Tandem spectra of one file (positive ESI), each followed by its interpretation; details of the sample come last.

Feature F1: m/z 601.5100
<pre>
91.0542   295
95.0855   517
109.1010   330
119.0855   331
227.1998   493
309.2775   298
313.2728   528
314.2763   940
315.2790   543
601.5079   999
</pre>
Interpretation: Fragments with one fitting formula: 119.0855 C9H11+, 109.1010 C8H13+, 95.0855 C7H11+, 91.0542 C7H7+. Often a marker: 91.0542 (benzyl or tropylium); isomers are possible. Elutes at 2692 s.

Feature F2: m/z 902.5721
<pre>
184.0729   189 "C5H15NO4P+"
227.2005   57 "C14H27O2+"
286.9894   999
304.9996   109
312.3603   29
437.1977   33
485.2027   44
625.2612   29
647.2542   38
874.8112   29
</pre>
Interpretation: Tentatively the lipid PI 38:5 (C47H81O13P, [M+NH4]+). A better scan would help confirm this. Elutes at 2712 s.

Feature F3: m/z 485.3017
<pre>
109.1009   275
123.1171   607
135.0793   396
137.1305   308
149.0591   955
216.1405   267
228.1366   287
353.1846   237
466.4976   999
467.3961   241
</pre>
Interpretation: Fragments with one fitting formula: 123.1171 C9H15+, 109.1009 C8H13+. Elutes at 2715 s.

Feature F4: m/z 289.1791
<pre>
97.0646   901 "C6H9O+ loss of C12H16O2"
106.0860   650
109.0645   580 "C7H9O+ loss of C11H16O2"
121.1005   214 "C9H13+ loss of C9H12O3"
135.0792   199
159.1155   175
162.9735   203
271.1689   234 "C18H23O2+ loss of H2O"
271.2054   332
289.1782   999 "C18H25O3+ (precursor)"
</pre>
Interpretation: C18H25O3+; most likely C18H24O3 as [M+H]+. No structure assigned. Likely class: Steroids and steroid derivatives. Elutes at 2719 s.
Chance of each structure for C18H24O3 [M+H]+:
  CC12CCC3C(CCC4=CC(=O)CCC43C)C1COC2=O (35%)
  CC12CCC3C(CCC4=CC(=O)CC43C)C1CCC(=O)O2 (12%)
  CC12CCC3C(CC(=O)C4=CC(=O)CCC43C)C1COC2 (7%)
  CC12CCC3C(CC(=O)C4=CC(=O)CCC43C)C1CCO2 (4%)
  none of these (42%)

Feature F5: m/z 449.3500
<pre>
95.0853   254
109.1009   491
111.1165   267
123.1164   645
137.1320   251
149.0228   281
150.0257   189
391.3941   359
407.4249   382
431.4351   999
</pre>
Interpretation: Fragments with one fitting formula: 137.1320 C10H17+, 123.1164 C9H15+, 111.1165 C8H15+, 109.1009 C8H13+, 95.0853 C7H11+. Elutes at 2727 s.

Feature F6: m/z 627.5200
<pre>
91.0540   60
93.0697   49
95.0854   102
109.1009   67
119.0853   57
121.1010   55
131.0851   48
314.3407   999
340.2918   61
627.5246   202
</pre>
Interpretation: Fragments with one fitting formula: 121.1010 C9H13+, 119.0853 C9H11+, 109.1009 C8H13+, 95.0854 C7H11+, 91.0540 C7H7+. Elutes at 2732 s.

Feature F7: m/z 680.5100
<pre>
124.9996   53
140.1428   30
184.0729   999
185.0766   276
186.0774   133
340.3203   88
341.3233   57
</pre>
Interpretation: Probably PC 28:0, C36H72NO8P, as [M+H]+. The selected precursor is its M+2 isotope peak. Elutes at 2736 s.

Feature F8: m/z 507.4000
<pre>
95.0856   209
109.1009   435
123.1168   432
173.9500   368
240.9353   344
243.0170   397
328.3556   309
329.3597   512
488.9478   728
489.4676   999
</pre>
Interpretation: Best ion formula, uncertain: C29H56NaO5+. Elutes at 2742 s.

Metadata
Species: Homo sapiens
Mass spectrometer: LTQ Orbitrap Velos
Study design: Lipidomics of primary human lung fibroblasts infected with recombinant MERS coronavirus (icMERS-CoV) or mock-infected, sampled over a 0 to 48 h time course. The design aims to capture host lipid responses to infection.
Material: primary lung fibroblasts
Time: 48 h
Method: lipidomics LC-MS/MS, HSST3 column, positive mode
Treatment: icMERS-CoV infection
Project: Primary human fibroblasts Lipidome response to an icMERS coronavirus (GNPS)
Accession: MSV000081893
